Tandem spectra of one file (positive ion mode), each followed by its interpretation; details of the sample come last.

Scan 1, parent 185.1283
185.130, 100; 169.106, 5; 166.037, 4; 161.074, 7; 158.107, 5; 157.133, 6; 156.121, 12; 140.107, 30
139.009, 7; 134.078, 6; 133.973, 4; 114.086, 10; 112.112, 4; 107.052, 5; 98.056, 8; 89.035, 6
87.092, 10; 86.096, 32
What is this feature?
Mass differences fit CO to 157.133, CH3NO to 140.107. Main product ions: 140.107 C8H14NO+, 87.092 C4H11N2+, 86.096 C5H12N+. C9H17N2O2+; most likely C9H16N2O2 as [M+H]+. No structure assigned. Retention 1.8 min.
Structure candidates for C9H16N2O2 [M+H]+, most likely first: 3-methyl-6-(2-methylpropyl)piperazine-2,5-dione, CC(C)CC1NC(=O)C(C)NC1=O, p=0.14; 3-[(2S)-Butan-2-yl]-6-methylpiperazine-2,5-dione, CCC(C)C1NC(=O)C(C)NC1=O, p=0.07; 3-butyl-6-methylpiperazine-2,5-dione, CCCCC1NC(=O)C(C)NC1=O, p=0.06; 4-methyl-2-(prop-2-enoylamino)pentanamide, C=CC(=O)NC(CC(C)C)C(N)=O, p=0.04; something else, p=0.69

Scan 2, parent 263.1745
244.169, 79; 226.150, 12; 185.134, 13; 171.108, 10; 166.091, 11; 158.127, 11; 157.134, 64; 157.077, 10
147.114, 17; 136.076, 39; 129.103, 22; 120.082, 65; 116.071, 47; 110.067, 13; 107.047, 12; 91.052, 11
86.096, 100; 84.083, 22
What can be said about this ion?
Best ion formula, uncertain: C15H23N2O2+. A better scan would help confirm this. Retention 1.8 min.

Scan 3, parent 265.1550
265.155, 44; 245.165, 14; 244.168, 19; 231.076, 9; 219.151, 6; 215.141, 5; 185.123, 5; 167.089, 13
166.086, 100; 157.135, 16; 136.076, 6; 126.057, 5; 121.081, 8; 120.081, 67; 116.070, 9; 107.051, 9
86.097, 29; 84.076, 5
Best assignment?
C14H21N2O3+; most likely C14H20N2O3 as [M+H]+. No structure assigned. A better scan would help confirm this. Retention 1.8 min.

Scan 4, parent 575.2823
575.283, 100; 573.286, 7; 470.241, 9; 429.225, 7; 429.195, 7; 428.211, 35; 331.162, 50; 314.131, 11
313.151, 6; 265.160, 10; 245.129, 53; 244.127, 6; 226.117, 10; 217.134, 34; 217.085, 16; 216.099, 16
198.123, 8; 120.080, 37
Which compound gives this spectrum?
Mass differences fit C6H10O4 to 429.225. [M+H]+ of C27H38N6O8; probably NC(=O)CCC(NC(=O)C1CCCN1C(=O)C1CCCN1C(=O)C(N)Cc1ccccc1)C(=O)NC(CO)C(=O)O or a near isomer. Class: Polypeptides. Retention 1.9 min.
Structure candidates for C27H38N6O8 [M+H]+, most likely first: NC(=O)CCC(NC(=O)C1CCCN1C(=O)C1CCCN1C(=O)C(N)Cc1ccccc1)C(=O)NC(CO)C(=O)O, p=0.72; something else, p=0.28

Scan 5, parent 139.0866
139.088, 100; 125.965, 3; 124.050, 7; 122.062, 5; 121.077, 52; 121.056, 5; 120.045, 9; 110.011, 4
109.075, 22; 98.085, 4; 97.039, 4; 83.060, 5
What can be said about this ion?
Mass differences fit CH2O to 109.075. Best ion formula, uncertain: C7H11N2O+. Retention 1.9 min.

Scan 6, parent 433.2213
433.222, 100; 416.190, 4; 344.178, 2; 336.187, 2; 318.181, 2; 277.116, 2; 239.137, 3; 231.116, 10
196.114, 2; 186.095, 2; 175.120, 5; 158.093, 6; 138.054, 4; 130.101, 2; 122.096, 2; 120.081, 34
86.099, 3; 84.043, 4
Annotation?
Best ion formula, uncertain: C20H29N6O5+. A better scan would help confirm this. Retention 1.9 min.
Structure candidates for C20H28N6O5 [M+H]+, most likely first: PyroGlu-Phe-Arg, NC(N)=NCCCC(NC(=O)C(Cc1ccccc1)NC(=O)C1CCC(=O)N1)C(=O)O, p=0.20; something else, p=0.80

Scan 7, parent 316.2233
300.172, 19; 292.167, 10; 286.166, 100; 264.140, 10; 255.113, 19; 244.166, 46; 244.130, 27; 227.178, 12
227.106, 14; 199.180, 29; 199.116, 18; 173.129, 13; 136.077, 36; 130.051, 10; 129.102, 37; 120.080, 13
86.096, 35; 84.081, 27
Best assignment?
Peaks explained: 244.166 C11H22N3O3+, 199.180 C11H23N2O+, 136.077 C8H10NO+, 129.102 C6H13N2O+, 86.096 C5H12N+, 84.081 C5H10N+. C15H30N3O4+; most likely C15H29N3O4 as [M+H]+. No structure assigned. Retention 1.9 min.

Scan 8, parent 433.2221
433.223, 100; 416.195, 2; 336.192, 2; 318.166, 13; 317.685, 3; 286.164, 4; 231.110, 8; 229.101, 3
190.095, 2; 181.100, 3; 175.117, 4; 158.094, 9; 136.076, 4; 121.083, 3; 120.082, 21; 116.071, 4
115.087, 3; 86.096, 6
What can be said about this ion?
Mass differences fit NH3 to 416.195. Fragments with one fitting formula: 116.071 C5H10NO2+, 115.087 C5H11N2O+, 86.096 C5H12N+. Commonly read as 86.096 (leucine or isoleucine immonium), though other structures fit. Formula candidates: C17H33N6O5S+ (score 0.19, explains 96%). Retention 1.9 min.

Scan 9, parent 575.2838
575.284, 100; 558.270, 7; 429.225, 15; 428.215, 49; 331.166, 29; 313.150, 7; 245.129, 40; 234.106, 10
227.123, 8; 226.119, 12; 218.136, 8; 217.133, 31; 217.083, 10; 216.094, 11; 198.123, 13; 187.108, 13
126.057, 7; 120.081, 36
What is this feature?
Mass differences fit C6H10O4 to 429.225. Fragment formulas: 245.129 C14H17N2O2+, 217.133 C13H17N2O+, 120.081 C8H10N+. [M+H]+ of C27H38N6O8; probably NC(=O)CCC(NC(=O)C1CCCN1C(=O)C1CCCN1C(=O)C(N)Cc1ccccc1)C(=O)NC(CO)C(=O)O or a near isomer. Class: Polypeptides. Retention 1.9 min.
Structure candidates for C27H38N6O8 [M+H]+, most likely first: NC(=O)CCC(NC(=O)C1CCCN1C(=O)C1CCCN1C(=O)C(N)Cc1ccccc1)C(=O)NC(CO)C(=O)O, p=0.74; something else, p=0.26

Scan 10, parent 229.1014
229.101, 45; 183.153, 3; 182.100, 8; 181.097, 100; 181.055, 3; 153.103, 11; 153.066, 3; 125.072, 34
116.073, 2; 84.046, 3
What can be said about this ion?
Mass differences fit CH4S to 181.097. [M+H]+ of C10H16N2O2S; a weak lead is cyclo(methionylpropyl), CSCCC1NC(=O)C2CCCN2C1=O or something close to it. Retention 1.9 min.
Structure candidates for C10H16N2O2S [M+H]+, most likely first: cyclo(methionylpropyl), CSCCC1NC(=O)C2CCCN2C1=O, p=0.60; something else, p=0.40

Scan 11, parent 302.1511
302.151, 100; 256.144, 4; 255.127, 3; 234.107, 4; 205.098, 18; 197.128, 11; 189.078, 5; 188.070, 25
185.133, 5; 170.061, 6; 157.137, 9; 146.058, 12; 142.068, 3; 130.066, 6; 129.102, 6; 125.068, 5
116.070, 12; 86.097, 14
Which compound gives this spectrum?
Mass differences fit CH2O2 to 256.144. Fragment formulas: 205.098 C11H13N2O2+, 188.070 C11H10NO2+, 86.097 C5H12N+. C16H20N3O3+; most likely C16H19N3O3 as [M+H]+. No structure assigned. Class: Carboxylic acids and derivatives. Retention 1.9 min.
Structure candidates for C16H19N3O3 [M+H]+, most likely first: prolyltryptophan, O=C(O)C(Cc1c[nH]c2ccccc12)NC(=O)C1CCCN1, p=0.37; something else, p=0.63

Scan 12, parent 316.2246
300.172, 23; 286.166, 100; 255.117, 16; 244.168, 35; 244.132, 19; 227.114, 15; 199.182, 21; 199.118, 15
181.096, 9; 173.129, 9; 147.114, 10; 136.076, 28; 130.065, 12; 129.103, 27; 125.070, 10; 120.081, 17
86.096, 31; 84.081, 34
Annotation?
C15H30N3O4+; most likely C15H29N3O4 as [M+H]+. No structure assigned. Retention 1.9 min.

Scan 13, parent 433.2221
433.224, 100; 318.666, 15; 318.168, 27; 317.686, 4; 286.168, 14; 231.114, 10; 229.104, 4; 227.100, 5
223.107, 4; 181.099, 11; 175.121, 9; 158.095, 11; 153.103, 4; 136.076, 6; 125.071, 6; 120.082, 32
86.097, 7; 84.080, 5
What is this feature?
Fragments with one fitting formula: 86.097 C5H12N+, 84.080 C5H10N+. Commonly read as 86.097 (leucine or isoleucine immonium), though other structures fit. Retention 1.9 min.

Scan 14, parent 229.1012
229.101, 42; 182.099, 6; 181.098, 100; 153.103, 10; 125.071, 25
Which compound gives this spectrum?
Mass differences fit CH4S to 181.098. [M+H]+ of C10H16N2O2S; a weak lead is cyclo(methionylpropyl), CSCCC1NC(=O)C2CCCN2C1=O or something close to it. Retention 2.0 min.
Structure candidates for C10H16N2O2S [M+H]+, most likely first: cyclo(methionylpropyl), CSCCC1NC(=O)C2CCCN2C1=O, p=0.60; something else, p=0.40

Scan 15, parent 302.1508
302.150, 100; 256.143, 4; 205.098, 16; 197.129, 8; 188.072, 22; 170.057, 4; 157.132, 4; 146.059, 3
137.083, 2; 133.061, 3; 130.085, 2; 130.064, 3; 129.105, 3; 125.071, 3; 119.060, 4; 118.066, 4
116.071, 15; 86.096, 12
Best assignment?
Mass differences fit CH2O2 to 256.143. C16H20N3O3+; most likely C16H19N3O3 as [M+H]+. No structure assigned. Class: Carboxylic acids and derivatives. Retention 2.0 min.
Structure candidates for C16H19N3O3 [M+H]+, most likely first: prolyltryptophan, O=C(O)C(Cc1c[nH]c2ccccc12)NC(=O)C1CCCN1, p=0.15; something else, p=0.85

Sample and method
Organism listed for the study: Escherichia coli
Mass spectrometer: maXis 4G
This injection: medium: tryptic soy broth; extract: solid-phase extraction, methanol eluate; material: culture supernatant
Title: AMG Bloom Attack
Repository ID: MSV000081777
